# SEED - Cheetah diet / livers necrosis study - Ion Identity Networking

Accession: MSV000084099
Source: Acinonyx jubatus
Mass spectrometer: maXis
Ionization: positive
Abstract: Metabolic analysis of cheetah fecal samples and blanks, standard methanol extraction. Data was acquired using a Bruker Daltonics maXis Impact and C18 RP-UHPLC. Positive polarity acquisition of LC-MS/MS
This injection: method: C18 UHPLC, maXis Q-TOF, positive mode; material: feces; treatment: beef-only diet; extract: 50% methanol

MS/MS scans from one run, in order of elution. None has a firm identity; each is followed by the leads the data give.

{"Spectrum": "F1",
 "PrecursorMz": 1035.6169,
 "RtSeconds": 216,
 "ms2": [[707.444, 100], [509.309, 76], [1035.618, 69, "C48H83N12O13+ precursor"], [837.484, 53], [708.447, 40], [608.378, 36], [410.241, 32], [329.183, 32], [838.484, 25], [510.312, 19], [428.252, 16], [254.151, 14], [609.382, 13], [481.313, 11], [960.583, 9], [382.248, 8], [709.453, 7], [452.288, 7], [311.173, 7], [411.244, 6], [454.306, 6], [839.490, 6], [330.185, 6], [429.257, 5], [961.587, 5, "C45H77N12O11+ loss of C3H6O2"], [679.454, 4], [353.220, 4], [491.299, 4]]}
ID: Tentative composition C48H83N12O13+. (p = 0.58)

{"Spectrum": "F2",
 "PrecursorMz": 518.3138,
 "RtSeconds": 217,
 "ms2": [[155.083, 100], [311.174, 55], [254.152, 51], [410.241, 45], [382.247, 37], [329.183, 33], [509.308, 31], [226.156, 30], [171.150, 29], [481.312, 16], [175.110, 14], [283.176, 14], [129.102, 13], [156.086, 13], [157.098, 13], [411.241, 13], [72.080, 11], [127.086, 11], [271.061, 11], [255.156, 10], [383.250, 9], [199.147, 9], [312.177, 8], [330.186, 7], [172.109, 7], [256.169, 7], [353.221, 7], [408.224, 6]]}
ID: Fragments with one fitting formula: 72.080 C4H10N+.

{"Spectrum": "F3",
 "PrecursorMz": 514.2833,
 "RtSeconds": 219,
 "ms2": [[271.061, 100], [126.022, 15, "C2H8NO3S+"], [311.172, 14, "C17H27O3S+"], [155.082, 14], [351.236, 13], [410.240, 11, "C22H36NO4S+"], [227.145, 9, "C16H19O+"], [72.079, 8], [329.181, 8, "C17H29O4S+"], [335.239, 8], [382.251, 7], [333.225, 7], [171.151, 7], [254.154, 7, "C17H20NO+"], [226.152, 6], [478.257, 6], [509.320, 5], [208.063, 5], [160.041, 5, "C9H6NO2+"], [145.102, 5, "C11H13+"], [107.086, 5, "C8H11+"], [232.131, 5], [476.249, 5], [127.089, 5], [129.102, 4], [173.096, 4, "C12H13O+"], [189.069, 4, "C15H9+"], [70.066, 4, "C4H8N+"]]}
ID: Tentative composition C26H44NO7S+. Likely class: Steroids and steroid derivatives. This scan alone may not settle the call. (p = 0.88).
Chance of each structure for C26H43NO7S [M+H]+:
7-oxo-taurodeoxycholate, CC(CCC(=O)NCCS(=O)(=O)O)C1CCC2C3C(=O)CC4CC(O)CCC4(C)C3CC(O)C12C (0.29)
CC(CCC(=O)NCCS(=O)(=O)O)C1CCC23C4C(CC(O)C12C)C1(C)CCC(O)CC1CC43O (0.06)
CC(CCC(=O)NCCS(=O)(=O)O)C1CCC2C3C(O)CC4CC(=O)CCC4(C)C3CC(O)C12C (0.05)
CC(CCC(=O)NCCS(=O)(=O)O)C1CCC2C3C(=CC(O)C12C)C1(C)CCC(O)CC1CC3O (0.04)
not listed (0.56)

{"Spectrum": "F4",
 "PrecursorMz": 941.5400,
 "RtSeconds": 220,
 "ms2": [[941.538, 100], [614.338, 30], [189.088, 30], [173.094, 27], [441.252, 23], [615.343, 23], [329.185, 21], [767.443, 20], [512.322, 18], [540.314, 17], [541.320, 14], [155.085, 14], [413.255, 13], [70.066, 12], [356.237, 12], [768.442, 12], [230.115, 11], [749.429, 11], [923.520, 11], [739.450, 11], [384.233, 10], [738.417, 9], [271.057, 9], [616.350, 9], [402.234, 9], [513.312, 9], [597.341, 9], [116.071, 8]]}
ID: Fragments with one fitting formula: 116.071 C5H10NO2+, 70.066 C4H8N+. Commonly read as 70.066 (proline immonium), though other structures fit.

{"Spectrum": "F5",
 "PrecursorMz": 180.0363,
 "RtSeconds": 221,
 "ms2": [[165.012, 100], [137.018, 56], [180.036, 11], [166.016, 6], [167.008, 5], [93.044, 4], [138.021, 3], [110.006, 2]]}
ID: No confident match or formula.

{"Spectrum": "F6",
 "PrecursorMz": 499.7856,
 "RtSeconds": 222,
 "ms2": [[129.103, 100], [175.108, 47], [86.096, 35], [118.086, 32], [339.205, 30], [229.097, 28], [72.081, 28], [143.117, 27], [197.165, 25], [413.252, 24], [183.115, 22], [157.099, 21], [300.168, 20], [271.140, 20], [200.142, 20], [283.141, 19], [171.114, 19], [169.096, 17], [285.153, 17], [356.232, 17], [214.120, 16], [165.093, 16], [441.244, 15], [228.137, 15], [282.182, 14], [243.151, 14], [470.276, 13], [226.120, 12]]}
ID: Fragments with one fitting formula: 118.086 C5H12NO2+, 86.096 C5H12N+, 72.081 C4H10N+. Commonly read as 86.096 (leucine or isoleucine immonium), though other structures fit.

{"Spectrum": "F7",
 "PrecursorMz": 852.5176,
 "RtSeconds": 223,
 "ms2": [[636.409, 100], [470.261, 86], [217.120, 74], [852.519, 73, "C40H70N9O11+ precursor"], [523.325, 48], [254.151, 42, "C12H20N3O3+"], [270.182, 39], [637.412, 38], [367.235, 38], [608.416, 29], [471.267, 25], [424.257, 18], [155.083, 17, "C7H11N2O2+"], [383.264, 16], [271.061, 13], [173.095, 12, "C7H13N2O3+"], [339.241, 12], [583.347, 11], [226.155, 11], [638.419, 11], [355.271, 10], [495.334, 10], [537.339, 10], [524.328, 9], [189.090, 8, "C8H9N6+"], [172.111, 8], [384.266, 7], [271.182, 6, "C17H23N2O+"]]}
ID: [M+H]+ of C40H69N9O11; a weak lead is CC(C)CC(NC(=O)C(NC(=O)C1CCCN1C(=O)C(C)NC(=O)C(NC(=O)CNC(=O)C1CCCN1C(=O)C(N)C(C)C)C(C)C)C(C)O)C(=O)NC(C(=O)O)C(C)C or something close to it. (p = 0.51)

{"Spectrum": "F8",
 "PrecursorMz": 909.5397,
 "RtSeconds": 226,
 "ms2": [[693.429, 100], [470.263, 91], [909.541, 60, "C42H73N10O12+ precursor"], [217.120, 55], [694.431, 40], [327.205, 32], [440.288, 24], [471.264, 22], [580.346, 20], [412.293, 19], [254.150, 15], [665.434, 14], [299.210, 14, "C14H27N4O3+"], [424.259, 12], [583.348, 11], [155.081, 11], [367.236, 11], [695.436, 10], [675.421, 9], [341.221, 9], [481.281, 8], [228.137, 8, "C10H18N3O3+"], [311.171, 8], [218.123, 6], [328.202, 6], [523.328, 6], [226.159, 6, "C16H20N+"], [441.291, 6]]}
ID: Tentative composition C42H73N10O12+. (p = 0.65)

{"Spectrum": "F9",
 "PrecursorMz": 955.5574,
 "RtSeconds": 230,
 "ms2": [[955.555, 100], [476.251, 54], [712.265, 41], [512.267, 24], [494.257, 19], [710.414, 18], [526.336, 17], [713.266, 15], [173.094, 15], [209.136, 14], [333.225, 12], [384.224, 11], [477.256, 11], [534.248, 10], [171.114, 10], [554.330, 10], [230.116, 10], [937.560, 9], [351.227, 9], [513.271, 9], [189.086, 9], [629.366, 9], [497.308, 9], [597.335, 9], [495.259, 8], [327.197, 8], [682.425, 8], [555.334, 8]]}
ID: Tentative composition C46H76N8NaO12+. Another ion of the same compound would help confirm this. (p = 0.50)

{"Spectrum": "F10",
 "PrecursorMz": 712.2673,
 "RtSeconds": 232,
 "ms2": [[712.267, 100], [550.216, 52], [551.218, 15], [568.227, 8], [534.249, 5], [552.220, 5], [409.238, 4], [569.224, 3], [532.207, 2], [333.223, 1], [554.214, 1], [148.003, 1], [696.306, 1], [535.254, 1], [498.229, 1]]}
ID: Candidate ion formulas, none certain: C29H46NO19+ 0.48. Precursor loses C6H10O5 to 550.216.

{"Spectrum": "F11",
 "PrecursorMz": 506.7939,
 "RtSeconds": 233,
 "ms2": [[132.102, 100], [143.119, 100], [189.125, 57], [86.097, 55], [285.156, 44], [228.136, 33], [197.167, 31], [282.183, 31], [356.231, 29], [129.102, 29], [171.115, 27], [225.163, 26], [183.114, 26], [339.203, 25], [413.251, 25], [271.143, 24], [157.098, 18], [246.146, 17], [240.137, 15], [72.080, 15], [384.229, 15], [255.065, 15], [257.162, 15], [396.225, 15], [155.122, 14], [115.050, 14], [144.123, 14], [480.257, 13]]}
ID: Fragments with one fitting formula: 86.097 C5H12N+, 72.080 C4H10N+. Commonly read as 86.097 (leucine or isoleucine immonium), though other structures fit.

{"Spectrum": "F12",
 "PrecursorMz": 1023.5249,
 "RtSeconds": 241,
 "ms2": [[476.249, 100], [494.258, 62], [512.268, 58], [462.267, 56], [477.252, 36], [351.234, 22], [513.272, 21], [333.223, 21], [480.280, 19], [495.265, 15], [463.274, 11], [1023.534, 10, "C52H83N2O14S2+ precursor"], [478.253, 10], [209.136, 9, "C13H21S+"], [458.236, 9], [334.226, 8], [352.238, 8], [498.285, 7], [514.263, 6], [173.093, 6, "C7H13N2O3+"], [496.255, 5], [126.023, 4, "C2H8NO3S+"], [337.253, 4], [459.247, 4], [464.267, 4], [481.285, 4], [369.247, 4], [479.263, 4]]}
ID: Tentative composition C52H83N2O14S2+. Another ion of the same compound would help confirm this. (p = 0.84)

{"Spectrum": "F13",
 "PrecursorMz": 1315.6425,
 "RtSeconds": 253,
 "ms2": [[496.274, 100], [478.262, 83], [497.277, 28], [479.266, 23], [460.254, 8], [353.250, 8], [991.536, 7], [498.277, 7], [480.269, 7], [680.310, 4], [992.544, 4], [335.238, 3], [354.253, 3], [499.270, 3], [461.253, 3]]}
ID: Tentative composition C64H103N2O22S2+. Another ion of the same compound would help confirm this. (p = 0.79)

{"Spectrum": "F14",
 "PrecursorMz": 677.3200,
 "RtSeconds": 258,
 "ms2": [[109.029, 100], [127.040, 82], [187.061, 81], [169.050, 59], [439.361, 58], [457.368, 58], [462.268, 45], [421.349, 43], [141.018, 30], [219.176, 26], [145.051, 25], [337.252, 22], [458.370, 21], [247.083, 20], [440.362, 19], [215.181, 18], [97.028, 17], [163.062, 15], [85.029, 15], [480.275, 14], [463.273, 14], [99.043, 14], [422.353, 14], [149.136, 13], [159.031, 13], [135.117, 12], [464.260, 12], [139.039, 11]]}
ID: Candidate ion formulas, none certain: C35H49O13+ 0.33. Fragments with one fitting formula: 85.029 C4H5O2+.

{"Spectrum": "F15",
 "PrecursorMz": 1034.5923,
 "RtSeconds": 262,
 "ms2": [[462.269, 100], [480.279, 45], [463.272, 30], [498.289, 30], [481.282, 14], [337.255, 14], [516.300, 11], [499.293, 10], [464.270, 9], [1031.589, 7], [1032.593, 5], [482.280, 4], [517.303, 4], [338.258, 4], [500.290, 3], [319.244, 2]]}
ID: C46H92N5O16S2+; most likely C23H44N2O8S as [2M+NH4]+. No structure assigned. Another ion of the same compound would help confirm this. (p = 0.79)
